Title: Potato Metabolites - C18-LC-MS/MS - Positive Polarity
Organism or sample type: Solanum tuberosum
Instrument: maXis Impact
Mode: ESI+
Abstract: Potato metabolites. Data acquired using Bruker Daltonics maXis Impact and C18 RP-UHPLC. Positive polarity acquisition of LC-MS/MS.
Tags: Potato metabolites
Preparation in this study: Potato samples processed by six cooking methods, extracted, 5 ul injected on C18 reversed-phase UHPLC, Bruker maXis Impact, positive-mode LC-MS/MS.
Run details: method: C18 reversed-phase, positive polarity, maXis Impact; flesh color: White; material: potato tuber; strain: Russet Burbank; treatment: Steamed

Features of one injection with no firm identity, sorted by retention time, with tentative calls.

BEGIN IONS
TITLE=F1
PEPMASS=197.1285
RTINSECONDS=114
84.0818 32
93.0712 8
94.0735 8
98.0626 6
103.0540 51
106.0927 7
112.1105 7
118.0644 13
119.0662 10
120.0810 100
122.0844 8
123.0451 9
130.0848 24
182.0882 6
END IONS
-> [M+NH4]+ of C10H13NO2; a weak lead is Methyl l-phenylalaninate, COC(=O)C(N)Cc1ccccc1 or something close to it. (p = 0.51).
Structure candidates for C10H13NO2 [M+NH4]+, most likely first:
  Methyl l-phenylalaninate, COC(=O)C(N)Cc1ccccc1 0.40
  N-(2-hydroxy-2-phenylethyl)acetamide, CC(=O)NCC(O)c1ccccc1 0.04
  none of these 0.56

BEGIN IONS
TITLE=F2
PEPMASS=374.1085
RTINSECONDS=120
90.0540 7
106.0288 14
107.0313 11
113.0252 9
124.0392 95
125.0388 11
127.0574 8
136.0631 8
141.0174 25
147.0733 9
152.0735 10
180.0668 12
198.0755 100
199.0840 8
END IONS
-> Neutral losses: C6H8O6 to 198.0755. Tentative composition C15H20NO10+. (p = 0.78)

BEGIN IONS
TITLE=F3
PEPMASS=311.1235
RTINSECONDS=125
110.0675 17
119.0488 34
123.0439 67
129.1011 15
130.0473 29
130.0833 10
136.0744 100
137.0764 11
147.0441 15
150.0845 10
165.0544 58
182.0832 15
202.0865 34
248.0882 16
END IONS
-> Assigned ions: 136.0744 C8H10NO+, 123.0439 C7H7O2+. [M+H]+ of C14H18N2O6, probably Glutamyltyrosine, NC(CCC(=O)NC(Cc1ccc(O)cc1)C(=O)O)C(=O)O. Likely class: Carboxylic acids and derivatives. (p = 0.78).
Structure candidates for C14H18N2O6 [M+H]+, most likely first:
  Glutamyltyrosine, NC(CCC(=O)NC(Cc1ccc(O)cc1)C(=O)O)C(=O)O 0.78
  none of these 0.22

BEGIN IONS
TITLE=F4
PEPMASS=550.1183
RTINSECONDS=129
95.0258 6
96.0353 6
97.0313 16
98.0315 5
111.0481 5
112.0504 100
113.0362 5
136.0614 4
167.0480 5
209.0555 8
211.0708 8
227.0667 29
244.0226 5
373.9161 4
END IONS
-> [M+H]+ of C18H24N5O13P; a weak lead is Nc1ccn(C2OC(COP(=O)(O)OC3C(O)C(CO)OC3n3ccc(=O)[nH]c3=O)C(O)C2O)c(=O)n1 or something close to it. Likely class: Pyrimidine nucleotides. (p = 0.51).
Structure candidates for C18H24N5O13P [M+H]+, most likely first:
  Nc1ccn(C2OC(CO)C(OP(=O)(O)OCC3OC(n4ccc(=O)[nH]c4=O)C(O)C3O)C2O)c(=O)n1 0.30
  Nc1ccn(C2OC(COP(=O)(O)OC3C(CO)OC(n4ccc(=O)[nH]c4=O)C3O)C(O)C2O)c(=O)n1 0.29
  Nc1ccn(C2OC(COP(=O)(O)OC3C(O)C(CO)OC3n3ccc(=O)[nH]c3=O)C(O)C2O)c(=O)n1 0.05
  none of these 0.36

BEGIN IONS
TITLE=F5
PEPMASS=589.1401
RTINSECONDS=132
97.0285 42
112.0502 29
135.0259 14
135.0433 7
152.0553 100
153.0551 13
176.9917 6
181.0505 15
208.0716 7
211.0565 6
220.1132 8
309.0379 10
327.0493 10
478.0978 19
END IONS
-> Assigned ions: 153.0551 C8H9O3+, 112.0502 C4H6N3O+, 97.0285 C5H5O2+. [M+H]+ of C19H25N8O12P; a weak lead is Nc1ccn(C2OC(COP(=O)(O)OC3C(CO)OC(n4cnc5c(=O)[nH]c(N)nc54)C3O)C(O)C2O)c(=O)n1 or something close to it. (p = 0.52).
Structure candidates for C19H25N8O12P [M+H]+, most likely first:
  Nc1ccn(C2OC(COP(=O)(O)OC3C(CO)OC(n4cnc5c(=O)[nH]c(N)nc54)C3O)C(O)C2O)c(=O)n1 0.14
  N=c1ccn(C2OC(CO)C(O)C2OP(=O)(O)OCC2OC(n3cnc4c(O)nc(=N)[nH]c43)C(O)C2O)c(O)n1 0.12
  Nc1ccn(C2OC(CO)C(OP(=O)(O)OCC3OC(n4cnc5c(=O)[nH]c(N)nc54)C(O)C3O)C2O)c(=O)n1 0.06
  none of these 0.68

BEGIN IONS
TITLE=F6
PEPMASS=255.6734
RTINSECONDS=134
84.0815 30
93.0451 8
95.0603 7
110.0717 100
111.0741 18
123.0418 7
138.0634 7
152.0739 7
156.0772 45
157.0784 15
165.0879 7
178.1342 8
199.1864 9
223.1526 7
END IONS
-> No formula scored well. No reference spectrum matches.

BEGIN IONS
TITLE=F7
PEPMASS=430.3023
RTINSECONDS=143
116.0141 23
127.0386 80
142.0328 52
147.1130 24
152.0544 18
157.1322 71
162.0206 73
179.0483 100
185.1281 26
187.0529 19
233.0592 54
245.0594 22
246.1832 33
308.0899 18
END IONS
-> No formula scored well. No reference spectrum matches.

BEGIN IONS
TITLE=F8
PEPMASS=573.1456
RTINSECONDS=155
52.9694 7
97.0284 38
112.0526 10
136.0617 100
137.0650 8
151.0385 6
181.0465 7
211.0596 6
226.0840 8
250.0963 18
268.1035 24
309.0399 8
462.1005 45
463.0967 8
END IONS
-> [M+H]+ of C19H25N8O11P; a weak lead is Nc1ccn(C2OC(CO)C(O)C2OP(=O)(O)OCC2OC(n3cnc4c(N)ncnc43)C(O)C2O)c(=O)n1 or something close to it. (p = 0.52).
Structure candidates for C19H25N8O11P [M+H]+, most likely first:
  Nc1ccn(C2OC(COP(=O)(O)OC3C(CO)OC(n4cnc5c(N)ncnc54)C3O)C(O)C2O)c(=O)n1 0.17
  Nc1ccn(C2OC(COP(=O)(O)OC3C(O)C(CO)OC3n3cnc4c(N)ncnc43)C(O)C2O)c(=O)n1 0.15
  Nc1ccn(C2OC(CO)C(O)C2OP(=O)(O)OCC2OC(n3cnc4c(N)ncnc43)C(O)C2O)c(=O)n1 0.13
  CpA, Nc1ccn(C2OC(CO)C(OP(=O)(O)OCC3OC(n4cnc5c(N)ncnc54)C(O)C3O)C2O)c(=O)n1 0.05
  none of these 0.50

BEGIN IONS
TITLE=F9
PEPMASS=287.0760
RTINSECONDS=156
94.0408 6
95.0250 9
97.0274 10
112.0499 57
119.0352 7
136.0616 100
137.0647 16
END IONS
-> Tentative composition C11H12N4NaO4+. This ion alone may not settle the call.

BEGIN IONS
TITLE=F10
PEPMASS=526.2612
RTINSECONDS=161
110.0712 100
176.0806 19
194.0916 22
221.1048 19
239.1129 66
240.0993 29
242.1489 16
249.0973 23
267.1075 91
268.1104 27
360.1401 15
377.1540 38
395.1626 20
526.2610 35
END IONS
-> Main product ions: 242.1489 C11H20N3O3+, 194.0916 C9H12N3O2+, 110.0712 C5H8N3+. Likely formula C22H35N7O8 ([M+H]+, ion C22H36N7O8+). Likely class: Polypeptides. (p = 0.89).
Structure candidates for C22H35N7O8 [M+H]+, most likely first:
  CC(C)CC(NC(=O)C(CCC(N)=O)NC(=O)C(CCC(=O)O)NC(=O)C(N)Cc1cnc[nH]1)C(=O)O (in silico) 0.09
  CCC(C)C(NC(=O)C(CCC(N)=O)NC(=O)C(CCC(=O)O)NC(=O)C(N)Cc1cnc[nH]1)C(=O)O (in silico) 0.05
  none of these 0.86

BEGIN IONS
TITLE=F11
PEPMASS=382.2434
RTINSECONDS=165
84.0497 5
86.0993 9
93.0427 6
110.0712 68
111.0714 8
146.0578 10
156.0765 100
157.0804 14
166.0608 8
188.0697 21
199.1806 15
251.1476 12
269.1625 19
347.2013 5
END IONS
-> [M+H]+ of C18H31N5O4; a weak lead is CCC(C)C(NC(=O)C(N)CC(C)C)C(=O)NC(Cc1cnc[nH]1)C(=O)O or something close to it. Likely class: Polypeptides. A better scan would help confirm this. (p = 0.50)

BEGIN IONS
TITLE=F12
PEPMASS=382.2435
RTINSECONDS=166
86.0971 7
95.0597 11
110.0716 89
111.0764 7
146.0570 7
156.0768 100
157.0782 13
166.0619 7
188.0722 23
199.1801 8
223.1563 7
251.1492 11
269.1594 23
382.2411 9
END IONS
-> Likely formula C18H31N5O4 ([M+H]+, ion C18H32N5O4+). A better scan would help confirm this. (p = 0.81)

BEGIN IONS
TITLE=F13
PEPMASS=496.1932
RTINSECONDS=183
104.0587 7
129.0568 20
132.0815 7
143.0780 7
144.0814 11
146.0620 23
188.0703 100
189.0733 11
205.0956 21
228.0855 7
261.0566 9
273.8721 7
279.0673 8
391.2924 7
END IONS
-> Likely formula C22H29N3O10 ([M+H]+, ion C22H30N3O10+). A better scan would help confirm this. (p = 0.81)

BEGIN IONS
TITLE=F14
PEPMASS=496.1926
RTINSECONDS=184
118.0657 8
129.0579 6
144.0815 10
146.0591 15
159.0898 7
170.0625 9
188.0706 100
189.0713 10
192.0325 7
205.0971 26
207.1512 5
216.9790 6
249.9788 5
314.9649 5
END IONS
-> Main product ions: 205.0971 C11H13N2O2+, 188.0706 C11H10NO2+, 146.0591 C9H8NO+. Likely formula C22H29N3O10 ([M+H]+, ion C22H30N3O10+). Likely class: Carboxylic acids and derivatives. (p = 0.82)

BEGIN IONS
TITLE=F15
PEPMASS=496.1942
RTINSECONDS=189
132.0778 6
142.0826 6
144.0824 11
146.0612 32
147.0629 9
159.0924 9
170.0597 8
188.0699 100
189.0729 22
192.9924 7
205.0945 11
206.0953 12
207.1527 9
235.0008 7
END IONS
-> Likely formula C22H29N3O10 ([M+H]+, ion C22H30N3O10+). Likely class: Carboxylic acids and derivatives. (p = 0.80)

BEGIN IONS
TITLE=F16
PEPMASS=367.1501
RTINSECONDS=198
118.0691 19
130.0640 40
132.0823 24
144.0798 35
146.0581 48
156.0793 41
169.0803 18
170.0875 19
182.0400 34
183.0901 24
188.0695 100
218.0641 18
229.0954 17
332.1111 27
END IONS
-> Neutral losses: H2O + NH3 to 332.1111. Fragments: 188.0695 C11H10NO2+, 156.0793 C11H10N+, 144.0798 C10H10N+, 130.0640 C9H8N+. [M+H]+ of C17H22N2O7; a weak lead is 1-beta-D-Glucopyranosyl-L-tryptophan, NC(Cc1cn(C2OC(CO)C(O)C(O)C2O)c2ccccc12)C(=O)O or something close to it. (p = 0.58).
Structure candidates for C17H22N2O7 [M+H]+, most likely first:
  1-beta-D-Glucopyranosyl-L-tryptophan, NC(Cc1cn(C2OC(CO)C(O)C(O)C2O)c2ccccc12)C(=O)O 0.45
  none of these 0.55

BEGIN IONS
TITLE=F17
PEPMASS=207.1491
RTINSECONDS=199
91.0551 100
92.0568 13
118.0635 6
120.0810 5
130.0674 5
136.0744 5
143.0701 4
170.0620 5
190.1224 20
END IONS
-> Neutral losses: NH3 to 190.1224. Likely formula C12H18N2O ([M+H]+, ion C12H19N2O+). A better scan would help confirm this. (p = 0.92)

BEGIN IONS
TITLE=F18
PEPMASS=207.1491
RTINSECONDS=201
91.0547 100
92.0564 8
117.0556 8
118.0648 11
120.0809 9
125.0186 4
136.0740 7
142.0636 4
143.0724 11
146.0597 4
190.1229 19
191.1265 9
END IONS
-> Neutral losses: NH3 to 190.1229. Likely formula C12H18N2O ([M+H]+, ion C12H19N2O+). A better scan would help confirm this. (p = 0.92)

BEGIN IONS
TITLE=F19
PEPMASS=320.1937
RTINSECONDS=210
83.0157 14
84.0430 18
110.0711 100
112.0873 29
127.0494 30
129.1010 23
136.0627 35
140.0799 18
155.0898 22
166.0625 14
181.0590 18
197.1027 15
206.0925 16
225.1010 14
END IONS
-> No formula scored well. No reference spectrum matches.

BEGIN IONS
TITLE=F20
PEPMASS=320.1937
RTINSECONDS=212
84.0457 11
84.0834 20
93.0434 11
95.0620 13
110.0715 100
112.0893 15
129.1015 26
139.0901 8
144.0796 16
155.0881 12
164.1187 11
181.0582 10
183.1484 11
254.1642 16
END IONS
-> Low-mass fragments fit 84.0457 C4H6NO+. No formula scored well. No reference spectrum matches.

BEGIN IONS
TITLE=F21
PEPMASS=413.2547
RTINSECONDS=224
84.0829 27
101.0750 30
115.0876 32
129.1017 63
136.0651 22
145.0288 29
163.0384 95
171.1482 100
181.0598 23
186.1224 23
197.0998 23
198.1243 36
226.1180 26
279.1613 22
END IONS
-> Low-mass fragments fit 115.0876 C5H11N2O+. No formula scored well. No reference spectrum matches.

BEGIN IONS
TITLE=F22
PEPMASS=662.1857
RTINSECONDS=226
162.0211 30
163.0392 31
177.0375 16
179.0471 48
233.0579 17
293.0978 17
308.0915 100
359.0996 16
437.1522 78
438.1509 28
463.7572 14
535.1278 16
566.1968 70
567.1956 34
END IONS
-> Likely formula C26H35N3O15S ([M+H]+, ion C26H36N3O15S+). A better scan would help confirm this. (p = 0.83)

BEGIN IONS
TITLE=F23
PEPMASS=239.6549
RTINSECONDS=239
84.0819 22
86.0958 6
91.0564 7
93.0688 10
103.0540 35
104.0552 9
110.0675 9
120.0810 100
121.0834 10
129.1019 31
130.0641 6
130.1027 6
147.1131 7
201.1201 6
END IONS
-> No formula scored well. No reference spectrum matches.

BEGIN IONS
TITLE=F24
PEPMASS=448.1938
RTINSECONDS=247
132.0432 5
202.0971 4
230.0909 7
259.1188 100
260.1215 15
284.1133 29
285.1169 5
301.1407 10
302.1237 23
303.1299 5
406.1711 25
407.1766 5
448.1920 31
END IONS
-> Tentatively NC1=NC2NCC(CNc3ccc(C(=O)NC(CCC(=O)O)C(=O)O)cc3)NC2C(=O)N1 (C19H25N7O6, [M+H]+). (p = 0.58).
Structure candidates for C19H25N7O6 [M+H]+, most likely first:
  NC1=NC2NCC(CNc3ccc(C(=O)NC(CCC(=O)O)C(=O)O)cc3)NC2C(=O)N1 0.58
  none of these 0.42

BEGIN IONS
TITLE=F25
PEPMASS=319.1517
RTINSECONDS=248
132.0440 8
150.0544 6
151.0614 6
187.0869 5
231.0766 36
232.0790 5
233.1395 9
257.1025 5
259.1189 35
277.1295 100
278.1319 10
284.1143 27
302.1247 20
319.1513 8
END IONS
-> Neutral losses: NH3 to 302.1247, H2O + NH3 to 284.1143. Likely formula C14H18N6O3 ([M+H]+, ion C14H19N6O3+). A better scan would help confirm this. (p = 0.72)

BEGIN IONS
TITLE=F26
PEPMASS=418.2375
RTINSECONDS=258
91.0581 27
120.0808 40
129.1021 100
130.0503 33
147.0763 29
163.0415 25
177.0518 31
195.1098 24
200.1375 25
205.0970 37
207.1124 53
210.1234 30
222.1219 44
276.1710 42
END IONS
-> Tentative formulas, best first: C19H36N3O5S+ 0.09. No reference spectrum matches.

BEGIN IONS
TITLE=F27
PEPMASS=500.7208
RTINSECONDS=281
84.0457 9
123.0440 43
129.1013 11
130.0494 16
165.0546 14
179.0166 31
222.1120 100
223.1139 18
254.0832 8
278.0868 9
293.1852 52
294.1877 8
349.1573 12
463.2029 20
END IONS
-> Low-mass fragments fit 84.0457 C4H6NO+. No formula scored well. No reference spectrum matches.

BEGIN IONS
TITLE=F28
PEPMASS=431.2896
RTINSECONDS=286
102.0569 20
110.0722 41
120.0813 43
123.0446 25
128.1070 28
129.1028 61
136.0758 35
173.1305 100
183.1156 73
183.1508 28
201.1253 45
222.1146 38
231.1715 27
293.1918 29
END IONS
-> Likely formula C20H38N4O6 ([M+H]+, ion C20H39N4O6+). A better scan would help confirm this. (p = 0.91)

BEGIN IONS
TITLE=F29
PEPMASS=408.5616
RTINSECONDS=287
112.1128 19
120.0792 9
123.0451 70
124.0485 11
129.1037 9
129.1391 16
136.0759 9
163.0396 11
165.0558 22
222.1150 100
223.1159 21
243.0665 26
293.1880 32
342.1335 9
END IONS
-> Low-mass fragments fit 129.1391 C7H17N2+, 123.0451 C7H7O2+, 112.1128 C7H14N+. No formula scored well. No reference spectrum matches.
